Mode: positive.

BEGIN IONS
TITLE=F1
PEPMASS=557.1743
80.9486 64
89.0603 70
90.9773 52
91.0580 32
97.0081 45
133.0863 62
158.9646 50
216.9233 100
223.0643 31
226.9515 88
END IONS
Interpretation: Low-mass fragments fit 133.0863 C6H13O3+, 89.0603 C4H9O2+. The spectrum may be mixed. tR 4.3 min. Energy setting: 27.5.

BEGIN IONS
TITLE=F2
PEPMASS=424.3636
82.9455 24
89.0604 100
90.9773 66
133.0862 83
151.0966 21 C6H15O4+
177.1126 19
220.9349 51
239.1494 72 C10H23O6+
288.9228 32
306.8520 27
END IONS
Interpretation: [M+NH4]+ of C22H46O6; a weak lead is Laureth-5, CCCCCCCCCCCCOCCOCCOCCOCCOCCO or something close to it. Estimated probability 0.58. tR 5.1 min. Energy setting: 27.5.
Ranked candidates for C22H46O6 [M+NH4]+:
- Laureth-5, CCCCCCCCCCCCOCCOCCOCCOCCOCCO: 0.58
- CCCCCCCCCCC(C)OCCOCCOCCOCCOCCO: 0.11
- none of these: 0.31

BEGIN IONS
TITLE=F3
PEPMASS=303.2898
57.0708 59 C4H9+
65.9557 100
71.0863 42 C5H11+
85.1019 25 C6H13+
89.0604 66
90.9773 17
97.0064 27
107.0707 40 C4H11O3+
164.9207 11
166.9166 12
END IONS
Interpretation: C18H39O3+; most likely C18H38O3 as [M+H]+. No structure assigned. This scan alone may not settle the call. Estimated probability 0.91. tR 4.8 min. Energy setting: 27.5.
Ranked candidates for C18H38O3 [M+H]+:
- 2-(2-tetradecoxyethoxy)ethanol, CCCCCCCCCCCCCCOCCOCCO: 0.06
- 2-(2-dodecoxypropoxy)propan-1-ol, CCCCCCCCCCCCOC(C)COC(C)CO: 0.04
- none of these: 0.90

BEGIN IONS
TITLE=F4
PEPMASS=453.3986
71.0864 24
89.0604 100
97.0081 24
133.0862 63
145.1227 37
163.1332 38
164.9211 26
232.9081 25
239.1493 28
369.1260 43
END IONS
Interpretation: C24H54NO6+; most likely C24H50O6 as [M+NH4]+. No structure assigned. The selected precursor is its M+1 isotope peak. Estimated probability 0.75. The spectrum may be mixed. tR 4.4 min. Energy setting: 27.5.

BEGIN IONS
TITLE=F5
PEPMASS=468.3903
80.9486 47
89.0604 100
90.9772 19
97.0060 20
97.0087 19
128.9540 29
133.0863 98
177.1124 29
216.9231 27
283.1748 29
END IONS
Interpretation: C24H54NO7+; most likely C24H50O7 as [M+NH4]+. No structure assigned. Estimated probability 0.78. tR 4.6 min. Energy setting: 27.5.
Ranked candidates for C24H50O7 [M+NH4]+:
- Hexaethylene glycol monododecyl ether, CCCCCCCCCCCCOCCOCCOCCOCCOCCOCCO: 0.19
- none of these: 0.81

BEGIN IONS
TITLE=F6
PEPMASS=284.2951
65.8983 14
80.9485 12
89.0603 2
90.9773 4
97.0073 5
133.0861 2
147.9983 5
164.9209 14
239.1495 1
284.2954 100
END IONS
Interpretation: Unassigned. The spectrum may be mixed. tR 3.8 min. Energy setting: 27.5.

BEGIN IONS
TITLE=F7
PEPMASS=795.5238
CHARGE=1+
97.0072 55
177.8826 12
212.0547 14
271.1910 32 C15H27O4+
286.0151 15
293.1731 40 C15H26NaO4+
352.8039 14
409.2572 100 C21H38NaO6+
605.8539 12
691.4720 13
END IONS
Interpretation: Tentatively Tricaproin (C6:0), CCCCCC(=O)OCC(COC(=O)CCCCC)OC(=O)CCCCC (C21H38O6, [2M+Na]+). This ion alone may not settle the call. Estimated probability 0.58. tR 4.0 min. Energy setting: 27.5.

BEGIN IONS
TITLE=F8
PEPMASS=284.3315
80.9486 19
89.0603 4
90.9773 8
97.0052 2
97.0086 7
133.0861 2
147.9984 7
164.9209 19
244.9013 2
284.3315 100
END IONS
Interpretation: No annotation. The spectrum may be mixed. tR 3.7 min. Energy setting: 27.5.

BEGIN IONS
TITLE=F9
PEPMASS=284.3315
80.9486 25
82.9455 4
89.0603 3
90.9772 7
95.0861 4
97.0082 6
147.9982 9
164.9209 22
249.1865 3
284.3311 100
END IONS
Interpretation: Unknown. The spectrum may be mixed. tR 4.9 min. Energy setting: 27.5.

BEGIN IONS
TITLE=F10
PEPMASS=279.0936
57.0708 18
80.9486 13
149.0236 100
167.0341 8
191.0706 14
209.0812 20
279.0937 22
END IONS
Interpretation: Ion formula probably C18H16OP+. The call may need more than this one scan. Some main peaks are unassigned, so the spectrum may be mixed. The spectrum may be mixed. tR 4.9 min. Energy setting: 27.5.

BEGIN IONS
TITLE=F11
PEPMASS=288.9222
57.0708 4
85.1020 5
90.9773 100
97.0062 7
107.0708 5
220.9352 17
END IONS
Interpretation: Reads as inorganic or metal-containing ion. This scan alone may not settle the call. Estimated probability 0.78. The spectrum may be mixed. tR 4.5 min. Energy setting: 27.5.

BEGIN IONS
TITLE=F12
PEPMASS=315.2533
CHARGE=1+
66.0700 62
80.9485 18
97.0080 23
101.0604 14 C5H9O2+
121.1016 27 C9H13+
129.0549 16 C6H9O3+
139.1121 70 C9H15O+
157.1227 15 C9H17O2+
203.1283 100 C10H19O4+
259.1910 14 C14H27O4+ (loss of C4H8)
END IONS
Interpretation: C18H35O4+; most likely C18H34O4 as [M+H]+. No structure assigned. Estimated probability 1.00. The spectrum may be mixed. tR 3.6 min. Energy setting: 27.5.
Ranked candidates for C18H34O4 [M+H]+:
- Dibutyl sebacate, CCCCOC(=O)CCCCCCCCC(=O)OCCCC: 0.30
- 10-octoxy-10-oxodecanoic acid, CCCCCCCCOC(=O)CCCCCCCCC(=O)O: 0.05
- bis(2-methylpropyl) decanedioate, CC(C)COC(=O)CCCCCCCCC(=O)OCC(C)C: 0.05
- none of these: 0.60

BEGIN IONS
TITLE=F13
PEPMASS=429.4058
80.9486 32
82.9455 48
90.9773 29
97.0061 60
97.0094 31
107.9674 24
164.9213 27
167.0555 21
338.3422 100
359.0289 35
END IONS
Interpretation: Precursor loses C3H9NO2 to 338.3422. The spectrum may be mixed. tR 5.1 min. Energy setting: 27.5.

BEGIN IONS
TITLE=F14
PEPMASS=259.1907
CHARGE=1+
57.0708 10 C4H9+
101.0603 43 C5H9O2+
111.0445 38 C6H7O2+
129.0186 35
129.0550 100 C6H9O3+
147.0655 53 C6H11O4+
154.9694 80
167.0732 17
185.1177 11 C10H17O3+ (loss of C4H10O)
217.1593 11
END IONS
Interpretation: C14H27O4+; most likely C14H26O4 as [M+H]+. No structure assigned. Likely class: Fatty Acyls. Estimated probability 0.96. The spectrum may be mixed. tR 5.1 min. Energy setting: 27.5.
Ranked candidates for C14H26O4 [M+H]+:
- Diisobutyl adipate, CC(C)COC(=O)CCCCC(=O)OCC(C)C: 0.30
- dibutyladipate, CCCCOC(=O)CCCCC(=O)OCCCC: 0.21
- none of these: 0.49

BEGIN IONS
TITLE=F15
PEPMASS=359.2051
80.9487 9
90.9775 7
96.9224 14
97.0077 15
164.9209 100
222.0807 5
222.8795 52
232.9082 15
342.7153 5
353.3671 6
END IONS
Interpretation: Ion formula probably C21H28NO4+. The selected precursor is its M+1 isotope peak. tR 4.1 min. Energy setting: 27.5.

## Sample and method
Sample origin: Homo sapiens
Acquired on: Thermo Q Exactive Orbitrap
Sample metadata: extract: hexane phase; treatment: adipogenic differentiation cocktail; material: Adipocyte spheroids; method: hexane phase; reversed phase C18; positive mode; time: day 19; strain: TERT-hWA
Title: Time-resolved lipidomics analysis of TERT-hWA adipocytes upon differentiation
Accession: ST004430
